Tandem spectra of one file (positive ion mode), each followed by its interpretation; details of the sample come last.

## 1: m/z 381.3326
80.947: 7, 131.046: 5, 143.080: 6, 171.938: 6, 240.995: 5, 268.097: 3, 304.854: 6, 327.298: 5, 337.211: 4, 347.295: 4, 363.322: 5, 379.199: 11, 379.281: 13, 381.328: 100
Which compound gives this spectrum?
Precursor loses H2O to 363.322, 3 H2O to 327.298. It comes off at 5.1 min.

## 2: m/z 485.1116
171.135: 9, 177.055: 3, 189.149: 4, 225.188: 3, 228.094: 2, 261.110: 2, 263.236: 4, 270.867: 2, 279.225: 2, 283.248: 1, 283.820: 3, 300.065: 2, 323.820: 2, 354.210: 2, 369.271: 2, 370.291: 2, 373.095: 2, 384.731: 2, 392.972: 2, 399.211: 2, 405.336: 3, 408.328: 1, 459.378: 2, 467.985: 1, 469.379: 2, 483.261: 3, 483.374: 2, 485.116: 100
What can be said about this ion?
Best ion formula, uncertain: C23H21F3N2NaO3S+. This ion alone may not settle the call. It comes off at 5.1 min.

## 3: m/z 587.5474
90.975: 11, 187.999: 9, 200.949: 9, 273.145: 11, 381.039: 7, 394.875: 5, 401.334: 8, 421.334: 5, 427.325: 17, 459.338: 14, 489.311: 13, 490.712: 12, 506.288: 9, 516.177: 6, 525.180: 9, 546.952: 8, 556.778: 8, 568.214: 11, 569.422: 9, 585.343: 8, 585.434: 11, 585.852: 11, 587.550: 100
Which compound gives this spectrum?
Best ion formula, uncertain: C36H72N2NaO2+. This ion alone may not settle the call. Some main peaks are unassigned, so the spectrum may be mixed. It comes off at 5.2 min.

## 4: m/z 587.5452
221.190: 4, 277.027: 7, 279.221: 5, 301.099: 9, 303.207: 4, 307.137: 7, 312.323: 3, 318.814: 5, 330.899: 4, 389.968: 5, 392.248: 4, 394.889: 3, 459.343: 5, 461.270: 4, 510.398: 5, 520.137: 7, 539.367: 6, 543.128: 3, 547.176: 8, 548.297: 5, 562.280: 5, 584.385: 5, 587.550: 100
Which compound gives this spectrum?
Best ion formula, uncertain: C36H72N2NaO2+. This ion alone may not settle the call. It comes off at 5.2 min.

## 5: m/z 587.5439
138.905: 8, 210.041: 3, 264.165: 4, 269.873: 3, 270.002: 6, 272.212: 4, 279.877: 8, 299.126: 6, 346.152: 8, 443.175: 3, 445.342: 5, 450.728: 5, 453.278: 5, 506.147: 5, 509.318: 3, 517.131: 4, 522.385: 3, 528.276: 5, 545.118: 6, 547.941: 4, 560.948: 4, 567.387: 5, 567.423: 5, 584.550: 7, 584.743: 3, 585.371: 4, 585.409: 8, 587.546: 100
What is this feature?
Best ion formula, uncertain: C36H72N2NaO2+. This ion alone may not settle the call. It comes off at 5.2 min.

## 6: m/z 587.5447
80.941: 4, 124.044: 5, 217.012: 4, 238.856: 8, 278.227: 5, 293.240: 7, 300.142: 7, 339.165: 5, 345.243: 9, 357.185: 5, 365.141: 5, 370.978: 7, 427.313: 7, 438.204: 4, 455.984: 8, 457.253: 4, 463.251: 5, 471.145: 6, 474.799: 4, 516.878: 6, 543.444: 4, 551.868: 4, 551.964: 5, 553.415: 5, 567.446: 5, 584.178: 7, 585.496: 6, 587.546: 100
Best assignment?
Best ion formula, uncertain: C36H72N2NaO2+. This ion alone may not settle the call. It comes off at 5.3 min.

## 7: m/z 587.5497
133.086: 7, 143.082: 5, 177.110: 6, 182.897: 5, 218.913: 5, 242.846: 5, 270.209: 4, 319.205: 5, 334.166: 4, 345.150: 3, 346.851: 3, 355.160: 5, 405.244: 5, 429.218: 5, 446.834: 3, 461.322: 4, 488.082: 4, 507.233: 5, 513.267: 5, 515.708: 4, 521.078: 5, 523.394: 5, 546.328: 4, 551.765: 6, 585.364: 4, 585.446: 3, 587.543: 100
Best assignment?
Ion formula C36H72N2NaO2+; adduct and structure open. This ion alone may not settle the call. It comes off at 5.3 min.

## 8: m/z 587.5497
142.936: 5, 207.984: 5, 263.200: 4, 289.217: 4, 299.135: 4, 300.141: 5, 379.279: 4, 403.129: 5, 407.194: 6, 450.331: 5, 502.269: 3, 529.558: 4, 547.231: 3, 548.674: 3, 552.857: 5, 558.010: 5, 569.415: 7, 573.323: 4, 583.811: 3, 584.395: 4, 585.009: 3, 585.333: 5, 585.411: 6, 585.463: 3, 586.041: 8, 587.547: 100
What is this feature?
Ion formula C36H72N2NaO2+; adduct and structure open. This ion alone may not settle the call. It comes off at 5.3 min.

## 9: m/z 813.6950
80.947: 9, 148.880: 6, 172.033: 5, 184.073: 100 <C5H15NO4P+>, 185.074: 9, 251.072: 7, 264.985: 7, 336.202: 9, 366.773: 6, 370.747: 6, 380.756: 5, 458.695: 6, 540.855: 6, 618.938: 9, 623.479: 6, 625.012: 6, 628.335: 8, 641.477: 5, 685.346: 6, 695.040: 5, 697.186: 5, 736.319: 6, 760.329: 8, 769.894: 7, 772.362: 5, 796.660: 6 <C47H91NO6P+>, 810.594: 13, 813.704: 23
What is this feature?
Likely formula C47H93N2O6P ([M+H]+, ion C47H94N2O6P+). This scan alone may not settle the call. It comes off at 5.4 min.

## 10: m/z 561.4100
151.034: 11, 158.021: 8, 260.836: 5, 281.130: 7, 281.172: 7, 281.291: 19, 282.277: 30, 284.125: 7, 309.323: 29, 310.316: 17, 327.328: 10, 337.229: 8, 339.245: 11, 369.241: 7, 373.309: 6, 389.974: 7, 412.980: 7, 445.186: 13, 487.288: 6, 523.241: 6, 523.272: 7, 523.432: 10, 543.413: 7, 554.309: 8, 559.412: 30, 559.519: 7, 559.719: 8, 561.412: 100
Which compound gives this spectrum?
Best ion formula, uncertain: C32H58NaO6+. This scan alone may not settle the call. It comes off at 5.4 min.

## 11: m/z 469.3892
141.126: 20 <C9H17O+>, 153.128: 13 <C10H17O+>, 165.127: 15 <C11H17O+>, 167.862: 13, 169.122: 21 <C10H17O2+>, 193.157: 14 <C13H21O+>, 205.195: 16 <C15H25+>, 211.172: 22, 239.189: 13, 245.226: 15 <C18H29+>, 261.188: 15, 264.243: 13, 279.226: 13, 291.260: 15, 303.266: 27, 309.184: 13, 327.165: 14, 349.338: 20, 397.345: 16 <C28H45O+>, 405.376: 35 <C27H49O2+>, 415.358: 100 <C28H47O2+>, 416.354: 35, 417.353: 14 <C24H49O5+>, 433.369: 58 <C28H49O3+>, 434.361: 21, 435.373: 13, 451.381: 13 <C28H51O4+>, 469.389: 20 <C28H53O5+ (precursor)>
Best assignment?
Best ion formula, uncertain: C28H53O5+. It comes off at 5.4 min.

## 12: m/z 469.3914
85.029: 22 <C4H5O2+>, 87.080: 10 <C5H11O+>, 97.101: 9 <C7H13+>, 161.132: 8 <C12H17+>, 169.119: 12, 191.175: 19, 221.197: 8, 232.137: 10, 245.222: 13, 257.242: 8, 261.236: 8, 269.192: 8, 277.202: 13 <C14H29O5+>, 280.264: 8, 291.243: 22, 317.279: 12, 349.350: 19 <C24H45O+>, 398.355: 18, 406.383: 9, 415.356: 72 <C28H47O2+>, 416.357: 25, 417.367: 11, 433.370: 100 <C28H49O3+>, 434.370: 50, 435.353: 14, 453.391: 8, 467.304: 12, 469.390: 10 <C28H53O5+ (precursor)>
Best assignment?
Best ion formula, uncertain: C28H53O5+. This scan alone may not settle the call. It comes off at 5.4 min.

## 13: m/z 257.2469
83.085: 9 <C6H11+>, 88.047: 6, 89.056: 17, 95.085: 9 <C7H11+>, 97.069: 8, 101.060: 29 <C5H9O2+>, 103.074: 16 <C5H11O2+>, 111.081: 9 <C7H11O+>, 131.108: 12 <C7H15O2+>, 135.102: 10, 159.137: 16 <C9H19O2+>, 163.132: 10, 173.157: 19, 216.198: 5, 237.222: 6, 255.229: 10, 257.248: 100 <C16H33O2+ (precursor)>
Best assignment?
Likely formula C16H32O2 ([M+H]+, ion C16H33O2+). It comes off at 5.5 min.
Candidates for C16H32O2 [M+H]+, with the chance of each: Methyl pentadecanoate, CCCCCCCCCCCCCCC(=O)OC (32%); Palmitic acid, CCCCCCCCCCCCCCCC(=O)O (17%); Hexyl decanoate, CCCCCCCCCC(=O)OCCCCCC (5%); Ethyl myristate, CCCCCCCCCCCCCC(=O)OCC (5%); other (41%)

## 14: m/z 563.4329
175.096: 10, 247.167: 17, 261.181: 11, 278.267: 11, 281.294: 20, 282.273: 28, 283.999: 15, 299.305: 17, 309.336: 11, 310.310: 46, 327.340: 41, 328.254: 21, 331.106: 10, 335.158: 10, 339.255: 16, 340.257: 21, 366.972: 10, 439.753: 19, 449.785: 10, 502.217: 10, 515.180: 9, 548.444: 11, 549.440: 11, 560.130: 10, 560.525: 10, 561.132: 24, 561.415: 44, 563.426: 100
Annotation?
Best ion formula, uncertain: C32H60NaO6+. This scan alone may not settle the call. It comes off at 5.5 min.

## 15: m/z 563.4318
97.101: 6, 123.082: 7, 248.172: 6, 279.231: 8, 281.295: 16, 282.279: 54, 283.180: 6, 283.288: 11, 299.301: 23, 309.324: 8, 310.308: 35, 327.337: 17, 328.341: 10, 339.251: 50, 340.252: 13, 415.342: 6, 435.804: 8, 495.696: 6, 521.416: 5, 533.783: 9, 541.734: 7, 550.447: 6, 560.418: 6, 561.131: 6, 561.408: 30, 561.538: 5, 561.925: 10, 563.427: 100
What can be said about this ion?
Best ion formula, uncertain: C32H60NaO6+. This scan alone may not settle the call. It comes off at 5.5 min.

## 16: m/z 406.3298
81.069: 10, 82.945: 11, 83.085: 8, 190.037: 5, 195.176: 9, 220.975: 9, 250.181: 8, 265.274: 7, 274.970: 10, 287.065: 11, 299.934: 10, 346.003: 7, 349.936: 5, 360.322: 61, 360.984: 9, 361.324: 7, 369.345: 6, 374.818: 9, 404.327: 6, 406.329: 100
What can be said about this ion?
Best ion formula, uncertain: C25H44NO3+. This scan alone may not settle the call. It comes off at 5.5 min.

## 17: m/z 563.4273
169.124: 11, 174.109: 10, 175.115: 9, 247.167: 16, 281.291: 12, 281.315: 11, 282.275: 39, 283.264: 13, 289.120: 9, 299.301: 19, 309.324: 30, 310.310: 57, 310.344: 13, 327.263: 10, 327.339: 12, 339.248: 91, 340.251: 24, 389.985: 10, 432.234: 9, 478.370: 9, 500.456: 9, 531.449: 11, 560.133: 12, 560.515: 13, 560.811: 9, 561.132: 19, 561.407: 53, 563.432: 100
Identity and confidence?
Best ion formula, uncertain: C32H60NaO6+. This scan alone may not settle the call. It comes off at 5.5 min.

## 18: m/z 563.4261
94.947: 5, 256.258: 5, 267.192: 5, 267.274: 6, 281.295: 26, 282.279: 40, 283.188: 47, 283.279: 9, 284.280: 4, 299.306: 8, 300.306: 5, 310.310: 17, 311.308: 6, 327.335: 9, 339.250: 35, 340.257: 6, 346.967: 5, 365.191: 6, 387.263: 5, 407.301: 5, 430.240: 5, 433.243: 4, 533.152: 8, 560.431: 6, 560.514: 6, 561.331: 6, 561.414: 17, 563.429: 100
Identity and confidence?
Best ion formula, uncertain: C32H60NaO6+. This scan alone may not settle the call. It comes off at 5.6 min.

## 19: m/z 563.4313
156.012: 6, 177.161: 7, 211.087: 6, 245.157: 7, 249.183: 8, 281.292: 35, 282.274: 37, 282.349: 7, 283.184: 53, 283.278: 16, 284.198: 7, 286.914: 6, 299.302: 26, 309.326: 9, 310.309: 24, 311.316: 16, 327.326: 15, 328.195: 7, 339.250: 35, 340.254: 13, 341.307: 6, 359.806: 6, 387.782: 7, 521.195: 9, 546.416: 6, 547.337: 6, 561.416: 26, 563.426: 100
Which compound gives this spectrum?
Best ion formula, uncertain: C32H60NaO6+. This scan alone may not settle the call. It comes off at 5.6 min.

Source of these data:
Organism: Homo sapiens
Instrument: maXis
Preparation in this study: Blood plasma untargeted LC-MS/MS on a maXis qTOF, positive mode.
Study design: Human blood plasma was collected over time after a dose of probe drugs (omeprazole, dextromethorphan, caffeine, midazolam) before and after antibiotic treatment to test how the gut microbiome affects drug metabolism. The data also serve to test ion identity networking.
Material: blood plasma
Time: 300 min after dosing
Method: LC-MS/MS positive mode maXis
Clinical group: before antibiotics
Treatment: probe drugs (omeprazole, dextromethorphan, caffeine, midazolam)
Title: INN - Drug Metabolism Blood
